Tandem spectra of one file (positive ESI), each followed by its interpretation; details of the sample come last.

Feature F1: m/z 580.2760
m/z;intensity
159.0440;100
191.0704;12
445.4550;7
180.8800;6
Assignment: Likely formula C29H38O11 ([M+NH4]+, ion C29H42NO11+). A better scan would help confirm this. Confidence 0.88. RT = 6.6 min.
Peaks: 159.0440 C10H7O2+ | 191.0704 C11H11O3+

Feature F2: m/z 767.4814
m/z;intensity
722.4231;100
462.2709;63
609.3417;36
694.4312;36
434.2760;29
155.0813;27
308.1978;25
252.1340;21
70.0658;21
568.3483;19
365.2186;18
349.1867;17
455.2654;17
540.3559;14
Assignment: Neutral losses: C2H7N to 722.4231. Small ions: 70.0658 C4H8N+. Possible markers: 70.0658 (proline immonium). Formula: undetermined. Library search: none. RT = 6.5 min

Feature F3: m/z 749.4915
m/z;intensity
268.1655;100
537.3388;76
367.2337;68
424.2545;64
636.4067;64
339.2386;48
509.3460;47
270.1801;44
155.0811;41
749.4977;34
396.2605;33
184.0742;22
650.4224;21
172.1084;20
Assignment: Formula: undetermined. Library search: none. RT = 7.3 min

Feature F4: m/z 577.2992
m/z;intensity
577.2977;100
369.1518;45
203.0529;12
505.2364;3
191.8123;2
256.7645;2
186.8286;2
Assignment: Tentative composition C29H46NaO10+. Confidence 0.51. RT = 6.7 min.
Peaks: 203.0529 C6H12NaO6+ | 369.1518 C16H26NaO8+ | 577.2977 precursor

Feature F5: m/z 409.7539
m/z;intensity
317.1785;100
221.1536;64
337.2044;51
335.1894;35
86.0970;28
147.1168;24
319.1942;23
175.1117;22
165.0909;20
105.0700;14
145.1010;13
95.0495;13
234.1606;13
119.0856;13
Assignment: Small ions: 147.1168 C11H15+, 145.1010 C11H13+, 119.0856 C9H11+, 105.0700 C8H9+, 95.0495 C6H7O+, 86.0970 C5H12N+. Possible markers: 86.0970 (leucine or isoleucine immonium). Formula: undetermined. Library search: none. RT = 8.5 min

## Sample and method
Source: Rotheca myricoides
MS platform: Orbitrap Fusion
Material: leaf
Setting: botanical garden, adult live plants
Dataset: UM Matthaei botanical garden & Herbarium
Keywords: Plant peptides
Accession: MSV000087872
